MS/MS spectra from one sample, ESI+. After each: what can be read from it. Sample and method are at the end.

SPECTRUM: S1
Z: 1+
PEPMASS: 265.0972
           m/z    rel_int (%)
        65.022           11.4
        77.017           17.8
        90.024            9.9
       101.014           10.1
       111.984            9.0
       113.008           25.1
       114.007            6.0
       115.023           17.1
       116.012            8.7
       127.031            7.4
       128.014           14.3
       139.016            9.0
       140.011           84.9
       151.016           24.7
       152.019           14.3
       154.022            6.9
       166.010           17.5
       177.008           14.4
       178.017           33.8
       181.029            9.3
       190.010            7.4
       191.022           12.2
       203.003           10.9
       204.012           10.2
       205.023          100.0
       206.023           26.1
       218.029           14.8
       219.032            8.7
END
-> The ion is C16H13N2O2+. A better scan would help confirm this. Much of the strong signal is not assigned to this ion. RT 1.3 min.

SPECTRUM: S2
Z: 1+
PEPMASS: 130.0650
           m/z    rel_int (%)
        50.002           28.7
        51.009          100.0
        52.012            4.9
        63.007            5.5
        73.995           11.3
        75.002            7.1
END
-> [M+H]+ of C9H7N, probably Quinoline, c1ccc2ncccc2c1. RT 1.3 min.
Ranked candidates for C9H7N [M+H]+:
Quinoline, c1ccc2ncccc2c1 (0.74)
Isoquinoline, c1ccc2cnccc2c1 (0.06)
none of these (0.20)
Assigned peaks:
m/z 50.002 C3N+ (C6H8 lost)

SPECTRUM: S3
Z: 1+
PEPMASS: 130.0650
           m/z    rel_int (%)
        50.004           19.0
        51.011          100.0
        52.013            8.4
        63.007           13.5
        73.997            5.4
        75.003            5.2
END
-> [M+H]+ of C9H7N, probably Quinoline, c1ccc2ncccc2c1. RT 1.3 min.
Ranked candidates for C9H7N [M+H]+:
Quinoline, c1ccc2ncccc2c1 (0.74)
Isoquinoline, c1ccc2cnccc2c1 (0.06)
none of these (0.20)
Assigned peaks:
m/z 50.004 C3N+ (C6H8 lost)

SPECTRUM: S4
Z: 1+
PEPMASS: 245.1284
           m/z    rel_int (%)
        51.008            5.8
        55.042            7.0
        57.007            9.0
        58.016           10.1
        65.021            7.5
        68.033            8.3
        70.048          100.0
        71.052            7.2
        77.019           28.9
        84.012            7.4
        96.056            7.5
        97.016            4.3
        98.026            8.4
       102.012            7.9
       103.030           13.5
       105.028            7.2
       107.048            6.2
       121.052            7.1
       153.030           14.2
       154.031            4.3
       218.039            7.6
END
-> Ion formula probably C14H17N2O2+. A better scan would help confirm this. Much of the strong signal is not assigned to this ion. RT 1.3 min.

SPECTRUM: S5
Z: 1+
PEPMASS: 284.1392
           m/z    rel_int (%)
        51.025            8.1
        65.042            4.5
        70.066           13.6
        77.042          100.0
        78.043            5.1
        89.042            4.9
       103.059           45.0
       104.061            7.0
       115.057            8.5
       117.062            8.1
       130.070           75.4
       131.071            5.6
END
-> The ion is C16H18N3O2+. Much of the strong signal is not assigned to this ion. RT 1.3 min.

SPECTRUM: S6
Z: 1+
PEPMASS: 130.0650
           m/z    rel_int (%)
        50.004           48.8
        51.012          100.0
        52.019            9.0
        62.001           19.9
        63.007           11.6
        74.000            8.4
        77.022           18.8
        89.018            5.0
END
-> [M+H]+ of C9H7N; best candidate, uncertain: Quinoline, c1ccc2ncccc2c1. RT 1.3 min.
Ranked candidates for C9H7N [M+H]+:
Quinoline, c1ccc2ncccc2c1 (0.59)
none of these (0.41)
Assigned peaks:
m/z 50.004 C3N+ (C6H8 lost)
m/z 52.019 C3H2N+ (C6H6 lost)
m/z 62.001 C4N+ (C5H8 lost)

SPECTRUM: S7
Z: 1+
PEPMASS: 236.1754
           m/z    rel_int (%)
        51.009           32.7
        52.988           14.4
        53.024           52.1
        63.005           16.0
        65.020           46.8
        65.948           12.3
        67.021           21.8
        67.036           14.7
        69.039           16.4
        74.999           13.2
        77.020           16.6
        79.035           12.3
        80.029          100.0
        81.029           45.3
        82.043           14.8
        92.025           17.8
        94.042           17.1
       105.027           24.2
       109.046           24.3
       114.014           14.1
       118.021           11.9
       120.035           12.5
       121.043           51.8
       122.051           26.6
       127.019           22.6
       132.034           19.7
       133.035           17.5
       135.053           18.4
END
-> Ion formula probably C13H22N3O+. A better scan would help confirm this. Much of the strong signal is not assigned to this ion. RT 1.3 min.

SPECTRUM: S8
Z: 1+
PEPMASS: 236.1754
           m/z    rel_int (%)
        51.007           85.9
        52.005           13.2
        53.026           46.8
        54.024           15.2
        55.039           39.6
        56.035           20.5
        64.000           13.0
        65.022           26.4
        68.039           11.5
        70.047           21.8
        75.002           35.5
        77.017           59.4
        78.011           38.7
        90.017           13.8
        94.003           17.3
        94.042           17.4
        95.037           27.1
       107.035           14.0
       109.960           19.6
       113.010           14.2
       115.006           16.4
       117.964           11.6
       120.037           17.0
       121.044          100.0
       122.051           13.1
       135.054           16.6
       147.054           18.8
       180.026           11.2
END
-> Ion formula probably C13H22N3O+. A better scan would help confirm this. Much of the strong signal is not assigned to this ion. RT 1.4 min.

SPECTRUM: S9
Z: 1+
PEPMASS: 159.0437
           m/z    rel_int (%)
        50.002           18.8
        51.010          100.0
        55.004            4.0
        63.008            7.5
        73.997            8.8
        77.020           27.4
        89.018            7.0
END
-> The ion is C10H7O2+. A better scan would help confirm this. Much of the strong signal is not assigned to this ion. RT 1.4 min.

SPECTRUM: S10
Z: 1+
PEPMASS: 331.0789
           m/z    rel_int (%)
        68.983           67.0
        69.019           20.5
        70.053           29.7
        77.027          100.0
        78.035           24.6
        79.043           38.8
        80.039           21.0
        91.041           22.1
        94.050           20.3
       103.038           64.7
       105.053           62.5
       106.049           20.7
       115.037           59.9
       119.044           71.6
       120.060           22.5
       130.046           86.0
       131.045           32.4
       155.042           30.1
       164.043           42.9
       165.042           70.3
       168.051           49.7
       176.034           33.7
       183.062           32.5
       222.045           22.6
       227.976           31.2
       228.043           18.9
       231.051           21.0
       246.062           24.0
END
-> Small ions: 106.049 C3H8NO3+, 105.053 C4H9O3+, 103.038 C4H7O3+. RT 1.4 min.

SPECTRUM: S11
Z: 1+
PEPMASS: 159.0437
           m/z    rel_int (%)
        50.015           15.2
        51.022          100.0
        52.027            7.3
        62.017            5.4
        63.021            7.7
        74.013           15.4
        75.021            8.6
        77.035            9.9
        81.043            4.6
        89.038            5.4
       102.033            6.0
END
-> Ion formula probably C10H7O2+. A better scan would help confirm this. RT 1.4 min.
Ranked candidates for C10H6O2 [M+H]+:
1,4-Naphthoquinone, O=C1C=CC(=O)c2ccccc21 (0.11)
none of these (0.89)
Assigned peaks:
m/z 51.022 C4H3+ (C6H4O2 lost)
m/z 89.038 C7H5+ (C3H2O2 lost)

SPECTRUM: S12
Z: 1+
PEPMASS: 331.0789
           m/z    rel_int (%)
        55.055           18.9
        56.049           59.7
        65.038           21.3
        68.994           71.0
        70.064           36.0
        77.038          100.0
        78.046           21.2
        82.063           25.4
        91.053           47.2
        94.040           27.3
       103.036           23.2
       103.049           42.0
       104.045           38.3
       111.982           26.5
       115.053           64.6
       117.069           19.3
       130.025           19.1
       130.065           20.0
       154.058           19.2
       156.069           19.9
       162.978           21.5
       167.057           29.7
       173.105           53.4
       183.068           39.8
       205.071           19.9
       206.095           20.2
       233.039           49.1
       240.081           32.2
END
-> Small ions: 130.065 C9H8N+, 103.049 C3H7N2O2+, 70.064 C4H8N+, 65.038 C5H5+, 56.049 C3H6N+, 55.055 C4H7+. Often a marker: 130.065 (indole methylene), 70.064 (proline immonium); isomers are possible. RT 1.4 min.

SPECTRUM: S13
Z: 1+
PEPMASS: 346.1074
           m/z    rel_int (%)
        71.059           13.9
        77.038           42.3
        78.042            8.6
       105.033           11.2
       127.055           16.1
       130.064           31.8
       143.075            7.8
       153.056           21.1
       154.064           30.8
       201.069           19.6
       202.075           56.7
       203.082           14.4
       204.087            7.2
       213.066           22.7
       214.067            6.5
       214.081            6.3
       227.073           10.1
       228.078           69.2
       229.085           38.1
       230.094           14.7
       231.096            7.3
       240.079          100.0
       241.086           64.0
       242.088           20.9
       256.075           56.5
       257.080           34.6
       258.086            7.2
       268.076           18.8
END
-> Likely metal adduct ion. RT 1.4 min.

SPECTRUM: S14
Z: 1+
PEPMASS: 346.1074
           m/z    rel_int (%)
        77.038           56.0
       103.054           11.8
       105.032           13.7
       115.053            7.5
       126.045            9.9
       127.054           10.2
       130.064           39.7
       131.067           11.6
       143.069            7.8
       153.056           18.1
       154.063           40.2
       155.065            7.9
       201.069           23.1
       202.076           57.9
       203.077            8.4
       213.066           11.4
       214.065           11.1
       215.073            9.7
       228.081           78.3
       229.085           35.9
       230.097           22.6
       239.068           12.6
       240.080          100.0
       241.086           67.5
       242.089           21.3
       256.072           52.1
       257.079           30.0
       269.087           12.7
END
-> Likely metal adduct ion. RT 1.4 min.

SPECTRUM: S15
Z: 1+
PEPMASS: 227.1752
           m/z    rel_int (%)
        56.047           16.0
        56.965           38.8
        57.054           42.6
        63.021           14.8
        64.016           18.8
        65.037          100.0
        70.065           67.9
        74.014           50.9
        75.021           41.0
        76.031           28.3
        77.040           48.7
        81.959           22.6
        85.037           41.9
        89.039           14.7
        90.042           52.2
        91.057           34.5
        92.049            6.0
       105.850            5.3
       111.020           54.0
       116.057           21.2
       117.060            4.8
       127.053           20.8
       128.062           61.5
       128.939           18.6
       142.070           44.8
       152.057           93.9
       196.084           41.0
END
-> Ion formula probably C12H23N2O2+. A better scan would help confirm this. Much of the strong signal is not assigned to this ion. RT 1.4 min.

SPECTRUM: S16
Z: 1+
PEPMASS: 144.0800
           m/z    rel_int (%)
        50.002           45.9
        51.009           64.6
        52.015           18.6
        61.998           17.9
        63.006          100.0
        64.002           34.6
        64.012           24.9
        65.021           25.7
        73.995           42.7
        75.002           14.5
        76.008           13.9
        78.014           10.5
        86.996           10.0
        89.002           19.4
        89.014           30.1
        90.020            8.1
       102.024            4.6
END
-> The ion is C10H10N+. A better scan would help confirm this. Much of the strong signal is not assigned to this ion. RT 1.5 min.

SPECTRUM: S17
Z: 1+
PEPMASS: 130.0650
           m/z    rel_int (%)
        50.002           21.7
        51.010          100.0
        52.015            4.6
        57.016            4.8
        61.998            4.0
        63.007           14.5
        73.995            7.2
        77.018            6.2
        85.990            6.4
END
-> [M+H]+ of C9H7N, probably Quinoline, c1ccc2ncccc2c1. RT 1.5 min.
Ranked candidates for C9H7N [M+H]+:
Quinoline, c1ccc2ncccc2c1 (0.74)
Isoquinoline, c1ccc2cnccc2c1 (0.06)
none of these (0.20)
Assigned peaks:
m/z 50.002 C3N+ (C6H8 lost)

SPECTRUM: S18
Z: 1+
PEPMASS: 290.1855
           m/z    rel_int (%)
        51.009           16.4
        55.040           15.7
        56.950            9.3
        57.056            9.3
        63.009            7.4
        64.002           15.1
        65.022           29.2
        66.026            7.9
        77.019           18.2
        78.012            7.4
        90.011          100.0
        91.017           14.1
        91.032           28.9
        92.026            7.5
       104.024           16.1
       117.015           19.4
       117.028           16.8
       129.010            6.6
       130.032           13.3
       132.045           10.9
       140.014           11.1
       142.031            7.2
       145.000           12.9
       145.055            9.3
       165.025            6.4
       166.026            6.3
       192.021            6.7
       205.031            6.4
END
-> Formula candidates: C14H29NO3P+, score 0.13. RT 1.5 min.

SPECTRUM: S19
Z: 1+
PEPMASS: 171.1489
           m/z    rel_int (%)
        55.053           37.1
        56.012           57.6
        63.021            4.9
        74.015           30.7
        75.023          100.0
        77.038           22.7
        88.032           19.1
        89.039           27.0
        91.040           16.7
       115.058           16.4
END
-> Ion C9H19N2O+, likely [M+H]+ of C9H18N2O; structure open. RT 1.5 min.
Assigned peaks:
m/z 55.053 C4H7+ (C5H12N2O lost)
m/z 56.012 C2H2NO+ (C7H17N lost)
m/z 63.021 C5H3+ (C4H16N2O lost)
m/z 77.038 C6H5+ (C3H14N2O lost)
m/z 89.039 C7H5+ (C2H14N2O lost)

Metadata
Source: Antarctic bacteria
Mass spectrometer: Agilent QTOF
Preparation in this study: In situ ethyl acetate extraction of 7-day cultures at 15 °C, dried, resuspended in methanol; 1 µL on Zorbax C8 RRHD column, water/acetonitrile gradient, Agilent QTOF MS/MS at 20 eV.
Medium: YES
Title: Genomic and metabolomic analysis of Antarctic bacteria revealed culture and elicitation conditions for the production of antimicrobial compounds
